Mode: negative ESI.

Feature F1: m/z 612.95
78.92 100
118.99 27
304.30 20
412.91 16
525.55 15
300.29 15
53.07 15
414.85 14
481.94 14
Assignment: Likely inorganic or metal-containing ion. A better scan would help confirm this. (p = 0.78).

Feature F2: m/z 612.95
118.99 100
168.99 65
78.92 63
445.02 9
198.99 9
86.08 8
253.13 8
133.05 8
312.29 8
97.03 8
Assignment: Likely inorganic or metal-containing ion. A better scan would help confirm this. (p = 0.78).

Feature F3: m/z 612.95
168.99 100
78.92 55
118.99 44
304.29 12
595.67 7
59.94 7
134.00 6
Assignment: Likely inorganic or metal-containing ion. A better scan would help confirm this. (p = 0.78).

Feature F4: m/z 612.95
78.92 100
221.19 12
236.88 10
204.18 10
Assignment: Likely inorganic or metal-containing ion. (p = 0.65).

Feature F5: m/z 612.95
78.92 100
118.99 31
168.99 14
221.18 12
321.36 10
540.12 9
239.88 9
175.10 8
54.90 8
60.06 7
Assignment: Likely inorganic or metal-containing ion. A better scan would help confirm this. (p = 0.78).

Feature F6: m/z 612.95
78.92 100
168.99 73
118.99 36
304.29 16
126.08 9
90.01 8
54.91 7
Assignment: Likely inorganic or metal-containing ion. A better scan would help confirm this. (p = 0.78).

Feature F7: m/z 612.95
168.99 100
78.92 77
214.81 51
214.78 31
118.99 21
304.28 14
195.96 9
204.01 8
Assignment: Likely inorganic or metal-containing ion. A better scan would help confirm this. (p = 0.78).

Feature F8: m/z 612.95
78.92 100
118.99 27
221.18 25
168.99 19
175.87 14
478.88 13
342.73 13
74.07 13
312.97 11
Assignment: Likely inorganic or metal-containing ion. A better scan would help confirm this. (p = 0.78).

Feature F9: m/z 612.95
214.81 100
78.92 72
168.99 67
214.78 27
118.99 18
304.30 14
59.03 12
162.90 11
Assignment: Likely inorganic or metal-containing ion. (p = 0.80).

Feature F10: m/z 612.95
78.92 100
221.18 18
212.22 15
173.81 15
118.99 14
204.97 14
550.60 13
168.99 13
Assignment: Likely inorganic or metal-containing ion. (p = 0.65).

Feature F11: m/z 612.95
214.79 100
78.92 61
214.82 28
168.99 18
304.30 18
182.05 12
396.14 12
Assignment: Likely inorganic or metal-containing ion. (p = 0.80).

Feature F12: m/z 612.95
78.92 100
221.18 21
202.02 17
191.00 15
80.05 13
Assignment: Likely inorganic or metal-containing ion. A better scan would help confirm this. (p = 0.78).

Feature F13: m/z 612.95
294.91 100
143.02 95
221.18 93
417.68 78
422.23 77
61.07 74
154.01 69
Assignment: Likely inorganic or metal-containing ion. A better scan would help confirm this. (p = 0.78).

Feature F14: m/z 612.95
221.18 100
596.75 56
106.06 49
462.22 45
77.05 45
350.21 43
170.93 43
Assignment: Likely inorganic or metal-containing ion. A better scan would help confirm this. (p = 0.78).

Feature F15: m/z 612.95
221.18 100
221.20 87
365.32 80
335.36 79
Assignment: Likely inorganic or metal-containing ion. A better scan would help confirm this. (p = 0.78).
